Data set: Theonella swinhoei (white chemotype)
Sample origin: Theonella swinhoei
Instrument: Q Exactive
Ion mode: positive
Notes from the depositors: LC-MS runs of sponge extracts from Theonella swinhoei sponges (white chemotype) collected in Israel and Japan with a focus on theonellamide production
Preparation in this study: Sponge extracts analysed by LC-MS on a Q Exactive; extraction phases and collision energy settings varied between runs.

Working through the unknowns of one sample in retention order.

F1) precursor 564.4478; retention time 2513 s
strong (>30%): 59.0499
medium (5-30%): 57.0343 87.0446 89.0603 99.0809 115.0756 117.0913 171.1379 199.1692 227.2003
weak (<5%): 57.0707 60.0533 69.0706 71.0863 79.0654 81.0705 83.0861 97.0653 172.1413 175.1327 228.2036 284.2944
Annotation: Small ions: 117.0913 C6H13O2+, 115.0756 C6H11O2+, 99.0809 C6H11O+, 89.0603 C4H9O2+, 87.0446 C4H7O2+, 59.0499 C3H7O+, 57.0343 C3H5O+. Formula: undetermined. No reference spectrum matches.

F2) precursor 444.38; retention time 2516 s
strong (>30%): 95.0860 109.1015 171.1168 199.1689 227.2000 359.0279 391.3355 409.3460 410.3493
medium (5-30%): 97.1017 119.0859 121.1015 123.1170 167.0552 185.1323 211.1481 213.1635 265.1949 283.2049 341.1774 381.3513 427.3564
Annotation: Small ions: 123.1170 C9H15+, 121.1015 C9H13+, 119.0859 C9H11+, 109.1015 C8H13+, 97.1017 C7H13+, 95.0860 C7H11+. Formula: undetermined. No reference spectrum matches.

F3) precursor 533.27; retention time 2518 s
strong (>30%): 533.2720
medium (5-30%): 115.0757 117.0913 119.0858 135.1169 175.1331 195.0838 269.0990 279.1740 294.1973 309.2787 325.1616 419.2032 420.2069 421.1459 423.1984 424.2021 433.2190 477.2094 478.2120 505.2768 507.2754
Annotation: Small ions: 135.1169 C10H15+, 119.0858 C9H11+, 117.0913 C6H13O2+, 115.0757 C6H11O2+. Formula: undetermined. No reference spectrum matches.

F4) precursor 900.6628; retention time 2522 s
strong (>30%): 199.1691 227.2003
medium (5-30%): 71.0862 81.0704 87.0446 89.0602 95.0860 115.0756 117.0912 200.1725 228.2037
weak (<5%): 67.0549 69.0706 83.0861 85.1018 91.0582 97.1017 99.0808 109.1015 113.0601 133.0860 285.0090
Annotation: Small ions: 115.0756 C6H11O2+, 95.0860 C7H11+, 89.0602 C4H9O2+, 87.0446 C4H7O2+, 81.0704 C6H9+, 71.0862 C5H11+. Formula: undetermined. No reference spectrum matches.

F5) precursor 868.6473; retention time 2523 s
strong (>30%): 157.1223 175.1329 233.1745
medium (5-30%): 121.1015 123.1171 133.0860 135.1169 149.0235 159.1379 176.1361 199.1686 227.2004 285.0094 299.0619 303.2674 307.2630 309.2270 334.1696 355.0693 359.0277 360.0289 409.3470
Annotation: Small ions: 135.1169 C10H15+, 123.1171 C9H15+, 121.1015 C9H13+. Formula: undetermined. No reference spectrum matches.

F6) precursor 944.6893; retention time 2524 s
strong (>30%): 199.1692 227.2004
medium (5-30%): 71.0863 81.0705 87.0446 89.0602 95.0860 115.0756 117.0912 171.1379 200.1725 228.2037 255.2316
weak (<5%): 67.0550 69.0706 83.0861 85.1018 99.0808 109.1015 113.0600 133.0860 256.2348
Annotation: Small ions: 115.0756 C6H11O2+, 95.0860 C7H11+, 89.0602 C4H9O2+, 87.0446 C4H7O2+, 81.0705 C6H9+, 71.0863 C5H11+. Formula: undetermined. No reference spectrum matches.

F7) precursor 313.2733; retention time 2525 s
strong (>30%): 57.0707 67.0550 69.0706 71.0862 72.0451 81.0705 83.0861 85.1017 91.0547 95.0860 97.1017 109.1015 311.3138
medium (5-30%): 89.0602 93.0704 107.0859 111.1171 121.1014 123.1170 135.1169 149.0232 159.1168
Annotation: Small ions: 123.1170 C9H15+, 111.1171 C8H15+, 109.1015 C8H13+, 107.0859 C8H11+, 97.1017 C7H13+, 95.0860 C7H11+, 93.0704 C7H9+, 91.0547 C7H7+, 89.0602 C4H9O2+, 85.1017 C6H13+, 83.0861 C6H11+, 81.0705 C6H9+, 72.0451 C3H6NO+, 71.0862 C5H11+, 69.0706 C5H9+, 67.0550 C5H7+, 57.0707 C4H9+. Possible markers: 91.0547 (benzyl or tropylium), 89.0602 (polyethylene glycol unit). Formula: undetermined. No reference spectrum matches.

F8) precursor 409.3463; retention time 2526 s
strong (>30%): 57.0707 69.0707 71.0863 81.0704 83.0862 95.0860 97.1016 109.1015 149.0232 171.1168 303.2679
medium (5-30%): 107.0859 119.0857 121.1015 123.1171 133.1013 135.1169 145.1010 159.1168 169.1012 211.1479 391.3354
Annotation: Small ions: 169.1012 C13H13+, 135.1169 C10H15+, 123.1171 C9H15+, 121.1015 C9H13+, 119.0857 C9H11+, 109.1015 C8H13+, 107.0859 C8H11+, 97.1016 C7H13+, 95.0860 C7H11+, 83.0862 C6H11+, 81.0704 C6H9+, 71.0863 C5H11+, 69.0707 C5H9+, 57.0707 C4H9+. Formula: undetermined. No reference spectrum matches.
